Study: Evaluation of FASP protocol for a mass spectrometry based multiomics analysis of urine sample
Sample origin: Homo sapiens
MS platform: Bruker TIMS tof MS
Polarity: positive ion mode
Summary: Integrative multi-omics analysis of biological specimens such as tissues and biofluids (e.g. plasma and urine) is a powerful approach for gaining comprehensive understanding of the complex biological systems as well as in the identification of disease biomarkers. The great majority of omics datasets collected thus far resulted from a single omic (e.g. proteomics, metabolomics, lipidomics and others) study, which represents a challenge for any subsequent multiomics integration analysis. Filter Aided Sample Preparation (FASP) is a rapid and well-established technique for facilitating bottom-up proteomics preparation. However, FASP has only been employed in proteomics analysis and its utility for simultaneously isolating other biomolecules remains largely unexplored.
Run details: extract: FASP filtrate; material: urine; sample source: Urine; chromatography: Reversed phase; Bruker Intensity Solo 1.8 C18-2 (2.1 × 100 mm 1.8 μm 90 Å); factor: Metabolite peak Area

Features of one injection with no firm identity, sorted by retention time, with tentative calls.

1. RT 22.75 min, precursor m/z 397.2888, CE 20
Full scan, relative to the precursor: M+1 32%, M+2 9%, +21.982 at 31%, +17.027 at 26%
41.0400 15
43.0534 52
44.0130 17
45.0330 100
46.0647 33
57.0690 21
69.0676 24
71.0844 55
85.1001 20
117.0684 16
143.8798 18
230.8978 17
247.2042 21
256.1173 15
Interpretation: Low-mass fragments fit 85.1001 C6H13+, 71.0844 C5H11+, 69.0676 C5H9+, 57.0690 C4H9+, 46.0647 C2H8N+, 45.0330 C2H5O+, 43.0534 C3H7+, 41.0400 C3H5+. No confident formula. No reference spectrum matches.

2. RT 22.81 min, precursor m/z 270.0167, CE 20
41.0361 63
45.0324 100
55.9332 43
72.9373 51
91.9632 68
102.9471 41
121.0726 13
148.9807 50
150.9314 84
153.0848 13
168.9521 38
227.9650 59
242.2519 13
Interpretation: Reads as inorganic or metal-containing ion. The spectrum may be mixed.

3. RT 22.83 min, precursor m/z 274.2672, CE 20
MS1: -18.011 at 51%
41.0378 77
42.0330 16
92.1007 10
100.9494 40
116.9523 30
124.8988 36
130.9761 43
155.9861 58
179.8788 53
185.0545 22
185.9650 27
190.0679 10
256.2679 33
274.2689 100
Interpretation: Low-mass fragments fit 42.0330 C2H4N+, 41.0378 C3H5+. No confident formula. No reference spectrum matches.

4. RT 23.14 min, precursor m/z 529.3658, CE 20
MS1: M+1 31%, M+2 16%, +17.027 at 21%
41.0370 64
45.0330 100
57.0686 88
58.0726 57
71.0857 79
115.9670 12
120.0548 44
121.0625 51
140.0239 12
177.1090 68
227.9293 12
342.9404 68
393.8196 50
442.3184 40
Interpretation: Low-mass fragments fit 71.0857 C5H11+, 57.0686 C4H9+, 45.0330 C2H5O+, 41.0370 C3H5+. No confident formula. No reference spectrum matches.

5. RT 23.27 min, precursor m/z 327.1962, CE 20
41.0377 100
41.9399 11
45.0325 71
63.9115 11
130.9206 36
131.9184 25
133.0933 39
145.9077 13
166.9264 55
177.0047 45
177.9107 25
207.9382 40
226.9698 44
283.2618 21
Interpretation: Low-mass fragments fit 45.0325 C2H5O+, 41.0377 C3H5+. No confident formula. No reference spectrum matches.

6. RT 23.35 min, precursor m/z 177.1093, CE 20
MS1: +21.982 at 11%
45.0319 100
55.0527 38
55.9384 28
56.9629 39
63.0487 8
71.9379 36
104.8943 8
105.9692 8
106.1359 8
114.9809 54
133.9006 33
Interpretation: Low-mass fragments fit 55.0527 C4H7+, 45.0319 C2H5O+. No confident formula. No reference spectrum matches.

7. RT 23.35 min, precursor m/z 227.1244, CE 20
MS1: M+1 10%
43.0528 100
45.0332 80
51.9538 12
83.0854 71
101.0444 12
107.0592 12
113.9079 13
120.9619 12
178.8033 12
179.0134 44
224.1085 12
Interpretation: Low-mass fragments fit 83.0854 C6H11+, 45.0332 C2H5O+, 43.0528 C3H7+. Tentative formulas, best first: C12H19O4+, score 0.13. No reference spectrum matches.

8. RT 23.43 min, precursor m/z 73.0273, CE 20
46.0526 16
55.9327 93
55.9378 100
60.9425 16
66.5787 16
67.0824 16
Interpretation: Ion formula probably C3H5O2+. May be an in-source fragment. Much of the strong signal is not assigned to this ion.
